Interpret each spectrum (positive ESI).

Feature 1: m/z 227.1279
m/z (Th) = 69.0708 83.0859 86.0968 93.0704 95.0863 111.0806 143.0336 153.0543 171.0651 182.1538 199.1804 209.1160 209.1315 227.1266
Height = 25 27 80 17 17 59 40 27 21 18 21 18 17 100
Mass differences fit H2O to 209.1160, C4H8 to 171.0651, C5H8O4 to 95.0863. By mass alone: 111.0806 C7H11O+, 95.0863 C7H11+, 93.0704 C7H9+, 86.0968 C5H12N+, 83.0859 C6H11+. Retention time: 31.1 min.

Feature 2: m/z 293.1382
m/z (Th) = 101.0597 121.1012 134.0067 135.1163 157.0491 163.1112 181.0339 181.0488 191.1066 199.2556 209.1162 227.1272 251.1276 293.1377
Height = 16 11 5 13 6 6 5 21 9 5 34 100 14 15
Ion C16H21O5+, likely [M+H]+ of C16H20O5; structure open. Estimated probability 0.85. Retention time: 31.1 min.
Annotated peaks: 293.1377 = C16H21O5+ (precursor) | 251.1276 = C14H19O4+ (C2H2O lost) | 227.1272 = C12H19O4+ (C4H2O lost) | 209.1162 = C12H17O3+ (C4H4O2 lost) | 191.1066 = C12H15O2+ | 181.0488 = C9H9O4+ | 163.1112 = C11H15O+ | 157.0491 = C7H9O4+ | 135.1163 = C10H15+ | 121.1012 = C9H13+ | 101.0597 = C5H9O2+

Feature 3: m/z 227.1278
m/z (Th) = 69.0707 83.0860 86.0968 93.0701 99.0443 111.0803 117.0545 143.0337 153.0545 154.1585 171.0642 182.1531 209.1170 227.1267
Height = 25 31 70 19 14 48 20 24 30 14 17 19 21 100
Mass differences fit H2O to 209.1170, C4H8 to 171.0642. By mass alone: 153.0545 C8H9O3+, 117.0545 C5H9O3+, 99.0443 C5H7O2+, 93.0701 C7H9+, 86.0968 C5H12N+, 83.0860 C6H11+, 69.0707 C5H9+. Retention time: 31.1 min.

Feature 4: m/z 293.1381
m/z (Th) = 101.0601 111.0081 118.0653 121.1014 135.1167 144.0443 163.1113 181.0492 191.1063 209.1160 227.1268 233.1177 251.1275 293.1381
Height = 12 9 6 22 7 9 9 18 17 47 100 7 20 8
Ion C16H21O5+, likely [M+H]+ of C16H20O5; structure open. Estimated probability 0.86. Retention time: 31.1 min.
Annotated peaks: 293.1381 = C16H21O5+ (precursor) | 251.1275 = C14H19O4+ (C2H2O lost) | 233.1177 = C14H17O3+ (C2H4O2 lost) | 227.1268 = C12H19O4+ (C4H2O lost) | 209.1160 = C12H17O3+ (C4H4O2 lost) | 191.1063 = C12H15O2+ | 181.0492 = C9H9O4+ | 163.1113 = C11H15O+ | 135.1167 = C10H15+ | 121.1014 = C9H13+ | 111.0081 = C5H3O3+ | 101.0601 = C5H9O2+

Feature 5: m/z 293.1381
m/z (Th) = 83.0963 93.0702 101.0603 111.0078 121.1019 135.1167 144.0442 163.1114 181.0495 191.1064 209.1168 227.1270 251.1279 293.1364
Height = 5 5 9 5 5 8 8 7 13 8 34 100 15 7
Ion C16H21O5+, likely [M+H]+ of C16H20O5; structure open. Estimated probability 0.85. Retention time: 31.1 min.
Annotated peaks: 293.1364 = C16H21O5+ (precursor) | 251.1279 = C14H19O4+ (C2H2O lost) | 227.1270 = C12H19O4+ (C4H2O lost) | 209.1168 = C12H17O3+ (C4H4O2 lost) | 191.1064 = C12H15O2+ | 181.0495 = C9H9O4+ | 163.1114 = C11H15O+ | 135.1167 = C10H15+ | 121.1019 = C9H13+ | 111.0078 = C5H3O3+ | 101.0603 = C5H9O2+ | 93.0702 = C7H9+

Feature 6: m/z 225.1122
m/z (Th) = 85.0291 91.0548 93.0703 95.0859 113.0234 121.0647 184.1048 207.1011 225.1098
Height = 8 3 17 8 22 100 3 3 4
A weak lead: FA 12:4;O2, C12H16O4, [M+H]+. Estimated probability 0.66. Retention time: 31.1 min.
Annotated peaks: 225.1098 = C12H17O4+ (precursor) | 121.0647 = C8H9O+ | 113.0234 = C5H5O3+ | 95.0859 = C7H11+ | 93.0703 = C7H9+ | 85.0291 = C4H5O2+

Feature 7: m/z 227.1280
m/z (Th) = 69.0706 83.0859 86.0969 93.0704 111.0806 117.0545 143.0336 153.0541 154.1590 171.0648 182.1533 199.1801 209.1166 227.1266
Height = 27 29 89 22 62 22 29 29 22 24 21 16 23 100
Mass differences fit H2O to 209.1166, C4H8 to 171.0648. By mass alone: 117.0545 C5H9O3+, 111.0806 C7H11O+, 93.0704 C7H9+, 86.0969 C5H12N+, 83.0859 C6H11+, 69.0706 C5H9+. Retention time: 31.1 min.

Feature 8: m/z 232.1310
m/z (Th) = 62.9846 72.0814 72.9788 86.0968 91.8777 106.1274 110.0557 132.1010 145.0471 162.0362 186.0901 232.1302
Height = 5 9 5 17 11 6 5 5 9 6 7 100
Ion C12H19NNaO2+, likely [M+Na]+ of C12H19NO2; structure open. Retention time: 31.1 min.

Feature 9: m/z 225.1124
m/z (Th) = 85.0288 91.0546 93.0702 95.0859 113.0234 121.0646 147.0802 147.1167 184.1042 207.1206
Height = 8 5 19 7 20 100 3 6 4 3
A weak lead: FA 12:4;O2, C12H16O4, [M+H]+. Estimated probability 0.65. Retention time: 31.1 min.
Annotated peaks: 147.1167 = C11H15+ (CH2O4 lost) | 121.0646 = C8H9O+ | 113.0234 = C5H5O3+ | 95.0859 = C7H11+ | 93.0702 = C7H9+ | 91.0546 = C7H7+ | 85.0288 = C4H5O2+

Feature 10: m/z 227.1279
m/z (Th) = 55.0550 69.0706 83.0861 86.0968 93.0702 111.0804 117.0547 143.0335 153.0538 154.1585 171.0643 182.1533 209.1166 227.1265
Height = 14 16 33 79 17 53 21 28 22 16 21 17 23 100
Mass differences fit H2O to 209.1166, C4H8 to 171.0643. By mass alone: 117.0547 C5H9O3+, 93.0702 C7H9+, 86.0968 C5H12N+, 83.0861 C6H11+, 69.0706 C5H9+, 55.0550 C4H7+. Retention time: 31.1 min.

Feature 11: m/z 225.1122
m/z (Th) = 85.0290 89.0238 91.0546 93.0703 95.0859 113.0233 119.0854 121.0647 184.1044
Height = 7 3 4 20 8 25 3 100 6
A weak lead: FA 12:4;O2, C12H16O4, [M+H]+. Estimated probability 0.65. Retention time: 31.1 min.
Annotated peaks: 121.0647 = C8H9O+ | 113.0233 = C5H5O3+ | 95.0859 = C7H11+ | 93.0703 = C7H9+ | 85.0290 = C4H5O2+

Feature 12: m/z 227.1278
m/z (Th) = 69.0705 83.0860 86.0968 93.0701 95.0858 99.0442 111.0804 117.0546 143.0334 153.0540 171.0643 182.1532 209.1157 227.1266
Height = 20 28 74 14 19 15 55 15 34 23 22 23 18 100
Mass differences fit H2O to 209.1157, C4H8 to 171.0643, C5H8O4 to 95.0858. By mass alone: 117.0546 C5H9O3+, 99.0442 C5H7O2+, 95.0858 C7H11+, 93.0701 C7H9+, 86.0968 C5H12N+, 83.0860 C6H11+, 69.0705 C5H9+. Retention time: 31.2 min.

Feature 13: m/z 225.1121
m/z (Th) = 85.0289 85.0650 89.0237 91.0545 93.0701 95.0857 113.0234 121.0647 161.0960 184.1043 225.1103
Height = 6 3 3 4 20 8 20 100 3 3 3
A weak lead: FA 12:4;O2, C12H16O4, [M+H]+. Estimated probability 0.66. Retention time: 31.2 min.
Annotated peaks: 225.1103 = C12H17O4+ (precursor) | 121.0647 = C8H9O+ | 113.0234 = C5H5O3+ | 95.0857 = C7H11+ | 93.0701 = C7H9+ | 91.0545 = C7H7+ | 85.0289 = C4H5O2+

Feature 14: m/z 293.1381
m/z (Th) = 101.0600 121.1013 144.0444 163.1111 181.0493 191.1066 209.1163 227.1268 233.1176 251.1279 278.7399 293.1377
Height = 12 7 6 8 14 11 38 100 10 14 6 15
Ion C16H21O5+, likely [M+H]+ of C16H20O5; structure open. Estimated probability 0.86. Retention time: 31.2 min.
Annotated peaks: 293.1377 = C16H21O5+ (precursor) | 251.1279 = C14H19O4+ (C2H2O lost) | 233.1176 = C14H17O3+ (C2H4O2 lost) | 227.1268 = C12H19O4+ (C4H2O lost) | 209.1163 = C12H17O3+ (C4H4O2 lost) | 191.1066 = C12H15O2+ | 181.0493 = C9H9O4+ | 163.1111 = C11H15O+ | 121.1013 = C9H13+ | 101.0600 = C5H9O2+

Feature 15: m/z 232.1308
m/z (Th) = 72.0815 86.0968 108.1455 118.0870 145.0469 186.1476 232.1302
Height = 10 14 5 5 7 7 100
Best ion formula, uncertain: C12H19NNaO2+. A better scan would help confirm this. Estimated probability 0.72. Retention time: 31.2 min.
Annotated peaks: 232.1302 = C12H19NNaO2+ (precursor) | 86.0968 = C5H12N+ | 72.0815 = C4H10N+
Possible structures for C12H19NO2 [M+Na]+ (probability): N,N-Dimethylhomoveratrylamine, COc1ccc(CCN(C)C)cc1OC (0.26) | 3,4-Dimethoxymethamphetamine, CNC(C)Cc1ccc(OC)c(OC)c1 (0.03) | none of these (0.71)

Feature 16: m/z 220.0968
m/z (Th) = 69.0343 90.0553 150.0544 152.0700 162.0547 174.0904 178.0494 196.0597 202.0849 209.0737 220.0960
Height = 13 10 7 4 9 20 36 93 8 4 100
Best ion formula, uncertain: C12H14NO3+. Retention time: 31.2 min.

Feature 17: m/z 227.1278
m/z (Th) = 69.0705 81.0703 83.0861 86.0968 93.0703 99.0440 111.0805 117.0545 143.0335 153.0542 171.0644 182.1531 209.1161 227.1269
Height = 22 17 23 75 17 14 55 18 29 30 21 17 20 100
Mass differences fit H2O to 209.1161, C4H8 to 171.0644, C6H10O4 to 81.0703. By mass alone: 117.0545 C5H9O3+, 111.0805 C7H11O+, 93.0703 C7H9+, 86.0968 C5H12N+, 83.0861 C6H11+, 81.0703 C6H9+, 69.0705 C5H9+. Retention time: 31.2 min.

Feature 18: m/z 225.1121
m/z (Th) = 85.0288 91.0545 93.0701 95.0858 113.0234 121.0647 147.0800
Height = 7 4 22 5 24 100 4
A weak lead: FA 12:4;O2, C12H16O4, [M+H]+. Estimated probability 0.65. Retention time: 31.2 min.
Annotated peaks: 121.0647 = C8H9O+ | 113.0234 = C5H5O3+ | 95.0858 = C7H11+ | 93.0701 = C7H9+ | 85.0288 = C4H5O2+

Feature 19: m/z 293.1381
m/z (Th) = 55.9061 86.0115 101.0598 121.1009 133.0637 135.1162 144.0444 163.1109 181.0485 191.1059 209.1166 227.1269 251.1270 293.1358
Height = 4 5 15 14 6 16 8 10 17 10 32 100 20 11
Ion C16H21O5+, likely [M+H]+ of C16H20O5; structure open. Estimated probability 0.85. Retention time: 31.2 min.
Annotated peaks: 293.1358 = C16H21O5+ (precursor) | 251.1270 = C14H19O4+ (C2H2O lost) | 227.1269 = C12H19O4+ (C4H2O lost) | 209.1166 = C12H17O3+ (C4H4O2 lost) | 191.1059 = C12H15O2+ | 181.0485 = C9H9O4+ | 163.1109 = C11H15O+ | 135.1162 = C10H15+ | 133.0637 = C9H9O+ | 121.1009 = C9H13+ | 101.0598 = C5H9O2+

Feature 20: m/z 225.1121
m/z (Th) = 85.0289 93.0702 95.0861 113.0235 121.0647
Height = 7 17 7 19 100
A weak lead: FA 12:4;O2, C12H16O4, [M+H]+. Estimated probability 0.65. Retention time: 31.2 min.
Annotated peaks: 121.0647 = C8H9O+ | 113.0235 = C5H5O3+ | 95.0861 = C7H11+ | 93.0702 = C7H9+ | 85.0289 = C4H5O2+

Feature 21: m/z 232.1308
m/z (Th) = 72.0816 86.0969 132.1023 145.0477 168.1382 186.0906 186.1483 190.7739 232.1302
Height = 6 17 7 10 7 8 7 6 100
Best ion formula, uncertain: C12H19NNaO2+. A better scan would help confirm this. Estimated probability 0.72. Retention time: 31.2 min.
Annotated peaks: 232.1302 = C12H19NNaO2+ (precursor) | 168.1382 = C10H18NO+ (C2HNaO lost) | 132.1023 = C6H14NO2+ | 86.0969 = C5H12N+ | 72.0816 = C4H10N+
Possible structures for C12H19NO2 [M+Na]+ (probability): N,N-Dimethylhomoveratrylamine, COc1ccc(CCN(C)C)cc1OC (0.26) | 3,4-Dimethoxymethamphetamine, CNC(C)Cc1ccc(OC)c(OC)c1 (0.03) | none of these (0.71)

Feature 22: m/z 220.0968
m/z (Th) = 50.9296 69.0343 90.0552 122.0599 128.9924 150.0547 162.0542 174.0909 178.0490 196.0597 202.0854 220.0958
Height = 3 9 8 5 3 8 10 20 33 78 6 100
Best ion formula, uncertain: C12H14NO3+. Estimated probability 0.84. Retention time: 31.2 min.
Annotated peaks: 220.0958 = C12H14NO3+ (precursor) | 202.0854 = C12H12NO2+ (H2O lost) | 178.0490 = C9H8NO3+ (C3H6 lost) | 174.0909 = C11H12NO+ (CH2O2 lost) | 162.0542 = C9H8NO2+ (C3H6O lost) | 150.0547 = C8H8NO2+ (C4H6O lost) | 122.0599 = C7H8NO+ (C5H6O2 lost) | 90.0552 = C3H8NO2+ | 69.0343 = C4H5O+

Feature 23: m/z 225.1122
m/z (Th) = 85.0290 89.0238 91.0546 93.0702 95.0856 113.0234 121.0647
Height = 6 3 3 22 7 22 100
A weak lead: FA 12:4;O2, C12H16O4, [M+H]+. Estimated probability 0.65. Retention time: 31.2 min.
Annotated peaks: 121.0647 = C8H9O+ | 113.0234 = C5H5O3+ | 95.0856 = C7H11+ | 93.0702 = C7H9+ | 85.0290 = C4H5O2+

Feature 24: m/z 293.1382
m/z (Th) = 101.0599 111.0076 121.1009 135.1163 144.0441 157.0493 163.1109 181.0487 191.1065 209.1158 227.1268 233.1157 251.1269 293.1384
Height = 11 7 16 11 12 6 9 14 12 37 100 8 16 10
Ion C16H21O5+, likely [M+H]+ of C16H20O5; structure open. Estimated probability 0.87. Retention time: 31.2 min.
Annotated peaks: 293.1384 = C16H21O5+ (precursor) | 251.1269 = C14H19O4+ (C2H2O lost) | 233.1157 = C14H17O3+ (C2H4O2 lost) | 227.1268 = C12H19O4+ (C4H2O lost) | 209.1158 = C12H17O3+ (C4H4O2 lost) | 191.1065 = C12H15O2+ | 181.0487 = C9H9O4+ | 163.1109 = C11H15O+ | 157.0493 = C7H9O4+ | 135.1163 = C10H15+ | 121.1009 = C9H13+ | 111.0076 = C5H3O3+ | 101.0599 = C5H9O2+

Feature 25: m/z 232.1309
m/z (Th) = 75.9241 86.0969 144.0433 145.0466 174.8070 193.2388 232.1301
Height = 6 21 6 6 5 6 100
Best ion formula, uncertain: C12H19NNaO2+. A better scan would help confirm this. Retention time: 31.2 min.

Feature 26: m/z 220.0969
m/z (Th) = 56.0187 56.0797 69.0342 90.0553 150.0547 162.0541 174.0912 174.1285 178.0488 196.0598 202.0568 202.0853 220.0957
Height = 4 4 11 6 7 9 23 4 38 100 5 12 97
Best ion formula, uncertain: C12H14NO3+. Retention time: 31.2 min.

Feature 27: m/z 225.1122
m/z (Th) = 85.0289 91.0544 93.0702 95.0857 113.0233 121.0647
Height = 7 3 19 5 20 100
A weak lead: FA 12:4;O2, C12H16O4, [M+H]+. Estimated probability 0.66. Retention time: 31.3 min.
Annotated peaks: 121.0647 = C8H9O+ | 113.0233 = C5H5O3+ | 95.0857 = C7H11+ | 93.0702 = C7H9+ | 85.0289 = C4H5O2+

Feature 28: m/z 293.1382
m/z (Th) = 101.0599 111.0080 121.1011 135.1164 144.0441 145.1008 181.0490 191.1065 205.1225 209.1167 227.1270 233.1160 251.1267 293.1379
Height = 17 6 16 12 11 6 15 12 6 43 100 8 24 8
Ion C16H21O5+, likely [M+H]+ of C16H20O5; structure open. Estimated probability 0.86. Retention time: 31.3 min.
Annotated peaks: 293.1379 = C16H21O5+ (precursor) | 251.1267 = C14H19O4+ (C2H2O lost) | 233.1160 = C14H17O3+ (C2H4O2 lost) | 227.1270 = C12H19O4+ (C4H2O lost) | 209.1167 = C12H17O3+ (C4H4O2 lost) | 205.1225 = C13H17O2+ (C3H4O3 lost) | 191.1065 = C12H15O2+ | 181.0490 = C9H9O4+ | 145.1008 = C11H13+ | 135.1164 = C10H15+ | 121.1011 = C9H13+ | 111.0080 = C5H3O3+ | 101.0599 = C5H9O2+

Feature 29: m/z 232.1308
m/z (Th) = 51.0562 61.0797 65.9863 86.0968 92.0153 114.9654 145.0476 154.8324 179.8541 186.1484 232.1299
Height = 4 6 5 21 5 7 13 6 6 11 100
Best ion formula, uncertain: C12H19NNaO2+. A better scan would help confirm this. Retention time: 31.3 min.

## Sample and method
Species: Streptomyces coelicolor
MS platform: Diones UltiMate 3000
Preparation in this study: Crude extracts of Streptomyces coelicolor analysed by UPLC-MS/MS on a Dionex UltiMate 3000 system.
Title: Streptomyces data August 2019
Repository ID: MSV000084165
